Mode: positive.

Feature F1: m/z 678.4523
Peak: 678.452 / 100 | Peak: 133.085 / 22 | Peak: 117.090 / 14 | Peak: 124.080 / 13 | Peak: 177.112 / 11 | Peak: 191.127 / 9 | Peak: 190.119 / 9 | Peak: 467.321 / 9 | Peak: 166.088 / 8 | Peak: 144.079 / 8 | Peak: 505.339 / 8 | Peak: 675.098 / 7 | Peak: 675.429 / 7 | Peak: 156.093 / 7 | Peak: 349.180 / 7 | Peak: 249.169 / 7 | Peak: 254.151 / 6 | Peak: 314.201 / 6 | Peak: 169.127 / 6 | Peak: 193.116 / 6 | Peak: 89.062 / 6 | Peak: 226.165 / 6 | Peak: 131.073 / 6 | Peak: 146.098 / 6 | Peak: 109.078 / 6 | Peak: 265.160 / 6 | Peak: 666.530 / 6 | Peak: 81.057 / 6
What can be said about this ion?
Fragments with one fitting formula: 146.098 C10H12N+, 109.078 C6H9N2+. RT 8.1 min.

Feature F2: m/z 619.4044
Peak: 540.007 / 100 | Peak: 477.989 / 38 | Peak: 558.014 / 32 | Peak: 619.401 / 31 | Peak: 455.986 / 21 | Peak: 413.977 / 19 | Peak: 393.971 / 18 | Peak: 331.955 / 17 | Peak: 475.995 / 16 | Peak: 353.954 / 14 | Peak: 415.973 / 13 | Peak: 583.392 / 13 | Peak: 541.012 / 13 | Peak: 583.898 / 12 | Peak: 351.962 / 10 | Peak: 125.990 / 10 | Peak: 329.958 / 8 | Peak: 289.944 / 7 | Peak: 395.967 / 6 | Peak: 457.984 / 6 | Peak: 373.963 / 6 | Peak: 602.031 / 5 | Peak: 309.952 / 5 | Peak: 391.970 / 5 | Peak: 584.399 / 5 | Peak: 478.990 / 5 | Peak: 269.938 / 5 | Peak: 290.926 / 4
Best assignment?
Ion formula probably C30H60NaO11+. Some main peaks are unassigned, so the spectrum may be mixed. RT 8.1 min.

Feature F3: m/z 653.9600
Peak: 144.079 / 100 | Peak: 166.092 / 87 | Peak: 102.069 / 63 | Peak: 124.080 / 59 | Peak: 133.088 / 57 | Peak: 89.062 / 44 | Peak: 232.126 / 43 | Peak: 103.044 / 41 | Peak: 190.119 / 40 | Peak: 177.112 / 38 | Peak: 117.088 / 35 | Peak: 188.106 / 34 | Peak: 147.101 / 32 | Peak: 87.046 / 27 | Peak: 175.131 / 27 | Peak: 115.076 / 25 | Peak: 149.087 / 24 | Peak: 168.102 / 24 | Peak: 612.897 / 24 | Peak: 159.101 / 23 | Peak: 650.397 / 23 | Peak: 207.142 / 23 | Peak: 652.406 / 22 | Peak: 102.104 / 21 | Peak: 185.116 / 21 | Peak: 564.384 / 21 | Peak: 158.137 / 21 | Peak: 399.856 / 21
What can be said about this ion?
Fragments with one fitting formula: 115.076 C6H11O2+, 102.104 C4H12N3+. RT 8.1 min.

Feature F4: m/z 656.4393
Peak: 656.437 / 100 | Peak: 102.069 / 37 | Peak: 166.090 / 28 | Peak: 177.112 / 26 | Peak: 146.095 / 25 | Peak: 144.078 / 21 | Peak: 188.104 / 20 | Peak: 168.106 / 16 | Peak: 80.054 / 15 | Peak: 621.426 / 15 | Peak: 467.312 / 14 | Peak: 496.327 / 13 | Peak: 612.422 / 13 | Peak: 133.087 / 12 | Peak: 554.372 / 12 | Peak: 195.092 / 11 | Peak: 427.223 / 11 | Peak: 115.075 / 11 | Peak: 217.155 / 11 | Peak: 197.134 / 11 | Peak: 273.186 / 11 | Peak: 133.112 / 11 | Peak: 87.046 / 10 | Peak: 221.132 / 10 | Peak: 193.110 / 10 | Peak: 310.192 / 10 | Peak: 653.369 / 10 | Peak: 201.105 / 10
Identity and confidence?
No annotation. RT 8.2 min.

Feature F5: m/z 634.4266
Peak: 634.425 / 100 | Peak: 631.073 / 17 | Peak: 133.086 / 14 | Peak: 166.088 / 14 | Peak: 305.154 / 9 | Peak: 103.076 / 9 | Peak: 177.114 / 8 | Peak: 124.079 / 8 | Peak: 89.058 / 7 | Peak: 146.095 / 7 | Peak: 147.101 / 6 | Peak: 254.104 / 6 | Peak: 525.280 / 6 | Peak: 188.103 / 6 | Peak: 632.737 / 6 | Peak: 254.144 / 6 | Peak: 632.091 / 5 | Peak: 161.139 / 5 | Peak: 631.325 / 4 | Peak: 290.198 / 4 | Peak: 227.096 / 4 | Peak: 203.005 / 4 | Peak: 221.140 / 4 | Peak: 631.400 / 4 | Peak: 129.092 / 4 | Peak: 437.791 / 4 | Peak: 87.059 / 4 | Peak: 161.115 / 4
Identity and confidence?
Fragments with one fitting formula: 161.139 C6H17N4O+, 129.092 C7H13O2+. RT 8.2 min.

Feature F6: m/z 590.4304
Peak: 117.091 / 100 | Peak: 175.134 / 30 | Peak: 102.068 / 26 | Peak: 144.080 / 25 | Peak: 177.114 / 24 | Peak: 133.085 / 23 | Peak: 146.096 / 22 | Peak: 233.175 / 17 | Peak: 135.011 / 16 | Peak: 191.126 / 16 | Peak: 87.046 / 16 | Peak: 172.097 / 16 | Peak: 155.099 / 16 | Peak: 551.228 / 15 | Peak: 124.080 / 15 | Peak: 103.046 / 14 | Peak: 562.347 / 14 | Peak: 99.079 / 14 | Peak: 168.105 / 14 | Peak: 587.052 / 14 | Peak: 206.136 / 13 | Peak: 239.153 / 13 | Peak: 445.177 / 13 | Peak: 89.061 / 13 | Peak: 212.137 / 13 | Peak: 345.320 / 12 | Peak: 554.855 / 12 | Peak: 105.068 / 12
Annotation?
Fragments with one fitting formula: 146.096 C10H12N+, 89.061 C4H9O2+. RT 8.2 min.

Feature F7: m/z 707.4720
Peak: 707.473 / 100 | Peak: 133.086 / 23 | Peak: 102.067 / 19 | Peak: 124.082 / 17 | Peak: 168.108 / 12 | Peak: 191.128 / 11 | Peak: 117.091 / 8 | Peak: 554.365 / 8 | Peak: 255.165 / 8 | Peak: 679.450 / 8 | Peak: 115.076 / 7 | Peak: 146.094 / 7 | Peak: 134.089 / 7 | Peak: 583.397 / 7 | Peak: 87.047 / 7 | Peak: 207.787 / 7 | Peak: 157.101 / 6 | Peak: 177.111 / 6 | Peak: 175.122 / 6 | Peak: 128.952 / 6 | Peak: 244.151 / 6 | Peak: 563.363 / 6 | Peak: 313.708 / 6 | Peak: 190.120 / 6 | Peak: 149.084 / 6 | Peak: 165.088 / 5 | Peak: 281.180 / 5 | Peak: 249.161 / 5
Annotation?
Fragments with one fitting formula: 157.101 C12H13+, 115.076 C6H11O2+. RT 8.4 min.

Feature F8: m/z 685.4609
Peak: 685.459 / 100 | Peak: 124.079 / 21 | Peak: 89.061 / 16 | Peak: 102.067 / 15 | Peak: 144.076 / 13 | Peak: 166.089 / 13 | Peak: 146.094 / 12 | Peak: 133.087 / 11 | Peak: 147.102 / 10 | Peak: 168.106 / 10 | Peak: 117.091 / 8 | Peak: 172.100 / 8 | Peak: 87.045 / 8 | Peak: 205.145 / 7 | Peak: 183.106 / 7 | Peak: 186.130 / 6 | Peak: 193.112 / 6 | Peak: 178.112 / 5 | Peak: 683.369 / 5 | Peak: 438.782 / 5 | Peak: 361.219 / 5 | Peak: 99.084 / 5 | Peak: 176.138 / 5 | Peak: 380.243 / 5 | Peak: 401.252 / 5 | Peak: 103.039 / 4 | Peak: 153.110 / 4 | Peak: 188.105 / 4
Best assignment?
Fragments with one fitting formula: 144.076 C5H10N3O2+, 103.039 C4H7O3+, 89.061 C4H9O2+, 87.045 C4H7O2+. RT 8.4 min.

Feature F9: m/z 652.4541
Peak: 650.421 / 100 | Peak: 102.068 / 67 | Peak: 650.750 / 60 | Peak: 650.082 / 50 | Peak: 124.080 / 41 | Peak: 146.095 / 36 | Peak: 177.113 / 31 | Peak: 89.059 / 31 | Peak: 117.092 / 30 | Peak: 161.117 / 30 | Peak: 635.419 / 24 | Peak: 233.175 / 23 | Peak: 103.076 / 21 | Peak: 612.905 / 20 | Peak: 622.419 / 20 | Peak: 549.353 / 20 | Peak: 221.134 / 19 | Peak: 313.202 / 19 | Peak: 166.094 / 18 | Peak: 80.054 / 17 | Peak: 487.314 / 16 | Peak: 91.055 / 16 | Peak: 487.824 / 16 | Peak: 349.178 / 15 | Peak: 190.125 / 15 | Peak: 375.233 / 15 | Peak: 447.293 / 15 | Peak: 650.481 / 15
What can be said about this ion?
Fragments with one fitting formula: 91.055 C7H7+, 89.059 C4H9O2+. RT 8.4 min.

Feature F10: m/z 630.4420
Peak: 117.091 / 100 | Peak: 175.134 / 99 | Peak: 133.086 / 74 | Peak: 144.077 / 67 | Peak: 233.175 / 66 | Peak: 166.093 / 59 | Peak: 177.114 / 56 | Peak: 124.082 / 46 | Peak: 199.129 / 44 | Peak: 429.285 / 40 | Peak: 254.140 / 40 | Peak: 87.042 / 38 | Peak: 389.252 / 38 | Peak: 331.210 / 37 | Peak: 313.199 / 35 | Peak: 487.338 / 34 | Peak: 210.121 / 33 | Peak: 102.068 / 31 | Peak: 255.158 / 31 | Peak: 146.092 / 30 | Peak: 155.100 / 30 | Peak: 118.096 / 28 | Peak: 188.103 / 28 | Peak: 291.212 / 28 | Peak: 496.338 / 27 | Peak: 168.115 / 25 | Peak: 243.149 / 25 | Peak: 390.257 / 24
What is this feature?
Fragments with one fitting formula: 146.092 C5H12N3O2+. RT 8.5 min.

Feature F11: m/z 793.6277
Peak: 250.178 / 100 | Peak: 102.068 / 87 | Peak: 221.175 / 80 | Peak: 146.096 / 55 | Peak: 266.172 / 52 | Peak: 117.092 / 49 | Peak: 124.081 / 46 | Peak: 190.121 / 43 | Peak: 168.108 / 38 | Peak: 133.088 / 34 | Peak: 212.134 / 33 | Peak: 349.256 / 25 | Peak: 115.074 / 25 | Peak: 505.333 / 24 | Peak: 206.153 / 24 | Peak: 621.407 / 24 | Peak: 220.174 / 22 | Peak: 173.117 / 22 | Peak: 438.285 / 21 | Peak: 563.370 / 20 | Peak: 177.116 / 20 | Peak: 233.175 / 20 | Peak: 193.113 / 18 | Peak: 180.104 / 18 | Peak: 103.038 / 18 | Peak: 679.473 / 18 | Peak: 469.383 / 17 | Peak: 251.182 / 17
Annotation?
Fragments with one fitting formula: 117.092 C6H13O2+, 103.038 C4H7O3+. RT 8.7 min.

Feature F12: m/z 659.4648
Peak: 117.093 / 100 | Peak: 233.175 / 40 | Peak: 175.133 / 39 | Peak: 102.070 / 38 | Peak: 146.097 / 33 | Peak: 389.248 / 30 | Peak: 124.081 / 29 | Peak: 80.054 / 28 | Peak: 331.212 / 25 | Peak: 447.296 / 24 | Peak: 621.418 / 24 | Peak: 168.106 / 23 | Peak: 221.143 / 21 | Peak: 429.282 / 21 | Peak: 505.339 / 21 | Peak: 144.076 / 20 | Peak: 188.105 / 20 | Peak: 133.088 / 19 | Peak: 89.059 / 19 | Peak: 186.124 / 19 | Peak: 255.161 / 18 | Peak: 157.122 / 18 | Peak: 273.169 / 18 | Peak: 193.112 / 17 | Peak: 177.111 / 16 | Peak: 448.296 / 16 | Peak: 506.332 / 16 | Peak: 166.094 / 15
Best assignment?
Fragments with one fitting formula: 146.097 C10H12N+, 89.059 C4H9O2+. RT 8.7 min.

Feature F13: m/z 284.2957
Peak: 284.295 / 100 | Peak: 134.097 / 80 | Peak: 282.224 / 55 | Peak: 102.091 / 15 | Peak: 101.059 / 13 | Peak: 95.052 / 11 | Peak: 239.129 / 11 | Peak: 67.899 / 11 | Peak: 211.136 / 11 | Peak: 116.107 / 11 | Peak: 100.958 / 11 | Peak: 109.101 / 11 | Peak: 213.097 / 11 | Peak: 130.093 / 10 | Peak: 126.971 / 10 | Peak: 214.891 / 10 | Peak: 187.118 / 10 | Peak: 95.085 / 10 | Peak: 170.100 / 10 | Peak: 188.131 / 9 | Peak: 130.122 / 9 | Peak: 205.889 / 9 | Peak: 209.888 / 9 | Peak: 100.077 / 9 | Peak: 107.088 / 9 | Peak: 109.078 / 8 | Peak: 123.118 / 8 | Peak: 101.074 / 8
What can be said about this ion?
Ion formula probably C18H38NO+. RT 8.8 min.

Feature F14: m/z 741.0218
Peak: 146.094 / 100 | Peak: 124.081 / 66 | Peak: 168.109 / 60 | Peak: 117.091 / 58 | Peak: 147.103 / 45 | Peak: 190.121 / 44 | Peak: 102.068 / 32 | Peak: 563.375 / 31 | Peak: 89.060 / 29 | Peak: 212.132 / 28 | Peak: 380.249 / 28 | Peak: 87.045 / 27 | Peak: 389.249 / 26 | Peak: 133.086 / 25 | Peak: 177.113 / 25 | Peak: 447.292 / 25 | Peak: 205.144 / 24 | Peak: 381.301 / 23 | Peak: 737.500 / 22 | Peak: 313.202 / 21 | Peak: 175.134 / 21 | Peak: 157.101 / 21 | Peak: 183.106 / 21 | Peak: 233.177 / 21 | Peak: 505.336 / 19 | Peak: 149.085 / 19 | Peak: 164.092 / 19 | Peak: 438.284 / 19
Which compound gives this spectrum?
Fragments with one fitting formula: 157.101 C12H13+, 89.060 C4H9O2+, 87.045 C4H7O2+. RT 8.8 min.

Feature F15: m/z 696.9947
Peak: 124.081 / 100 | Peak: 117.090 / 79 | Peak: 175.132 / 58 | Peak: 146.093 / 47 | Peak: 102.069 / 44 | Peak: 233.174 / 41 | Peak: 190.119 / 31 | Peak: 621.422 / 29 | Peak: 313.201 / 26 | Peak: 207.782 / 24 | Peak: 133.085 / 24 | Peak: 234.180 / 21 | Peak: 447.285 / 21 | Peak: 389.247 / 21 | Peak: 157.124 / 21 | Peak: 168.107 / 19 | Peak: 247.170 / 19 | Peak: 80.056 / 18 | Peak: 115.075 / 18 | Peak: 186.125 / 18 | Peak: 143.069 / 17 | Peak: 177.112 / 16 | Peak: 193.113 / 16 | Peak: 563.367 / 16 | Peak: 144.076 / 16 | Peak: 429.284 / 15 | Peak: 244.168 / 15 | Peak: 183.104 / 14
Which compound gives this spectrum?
Fragments with one fitting formula: 144.076 C5H10N3O2+. RT 8.9 min.

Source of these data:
Organism or sample type: Bacillus pumilus with Zea mays
Acquired on: maXis
Preparation in this study: Rhizosphere extracted with 80% methanol; maXis QTOF, C18 column, positive mode, 5 µL injection.
Study design: Bacillus subtilis and Bacillus pumilus were inoculated with maize seed coat in soil and agar, and the rhizosphere was extracted with 80% methanol. The design compares inoculated samples with an LB-only control and soil-and-agar background.
Extract: 80% methanol
Method: C18 column, positive mode, maXis
Material: maize rhizosphere
Treatment: Bacillus pumilus inoculation
Title: 2015 10 05 BacilliInteractions
MassIVE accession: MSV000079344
